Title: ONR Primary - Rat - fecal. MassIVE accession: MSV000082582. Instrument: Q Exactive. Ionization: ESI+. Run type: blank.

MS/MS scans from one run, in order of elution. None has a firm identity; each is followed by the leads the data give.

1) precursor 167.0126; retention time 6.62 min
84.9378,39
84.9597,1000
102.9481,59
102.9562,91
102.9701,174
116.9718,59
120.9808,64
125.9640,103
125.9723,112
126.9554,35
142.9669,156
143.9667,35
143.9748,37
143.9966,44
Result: Reads as inorganic or metal-containing ion. Estimated probability 0.80.

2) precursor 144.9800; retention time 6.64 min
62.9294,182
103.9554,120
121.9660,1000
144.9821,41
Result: Reads as inorganic or metal-containing ion. This scan alone may not settle the call. Estimated probability 0.78.

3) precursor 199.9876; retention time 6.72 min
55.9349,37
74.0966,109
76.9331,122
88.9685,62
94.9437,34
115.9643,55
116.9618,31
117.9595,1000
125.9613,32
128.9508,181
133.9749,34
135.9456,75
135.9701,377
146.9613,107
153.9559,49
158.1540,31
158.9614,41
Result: Reads as inorganic or metal-containing ion. Estimated probability 0.80.

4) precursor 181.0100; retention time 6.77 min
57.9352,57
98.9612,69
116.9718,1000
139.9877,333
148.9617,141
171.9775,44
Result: Reads as inorganic or metal-containing ion. Estimated probability 0.80.

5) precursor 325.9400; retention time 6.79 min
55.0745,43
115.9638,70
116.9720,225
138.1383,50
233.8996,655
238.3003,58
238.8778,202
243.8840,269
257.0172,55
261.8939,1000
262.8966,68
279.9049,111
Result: Reads as inorganic or metal-containing ion. Estimated probability 0.80.

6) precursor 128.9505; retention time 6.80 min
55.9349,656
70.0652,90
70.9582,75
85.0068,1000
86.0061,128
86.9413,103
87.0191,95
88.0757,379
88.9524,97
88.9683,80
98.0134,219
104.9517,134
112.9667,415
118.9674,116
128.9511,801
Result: Reads as inorganic or metal-containing ion. This scan alone may not settle the call. Estimated probability 0.78.

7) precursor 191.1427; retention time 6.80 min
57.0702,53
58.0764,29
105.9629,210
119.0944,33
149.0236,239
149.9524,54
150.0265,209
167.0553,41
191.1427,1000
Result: Ion formula probably C13H19O+. This ion alone may not settle the call.

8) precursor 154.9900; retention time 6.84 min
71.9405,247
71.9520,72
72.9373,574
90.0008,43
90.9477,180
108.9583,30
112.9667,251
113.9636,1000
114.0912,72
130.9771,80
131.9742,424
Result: Reads as inorganic or metal-containing ion. Estimated probability 0.80.
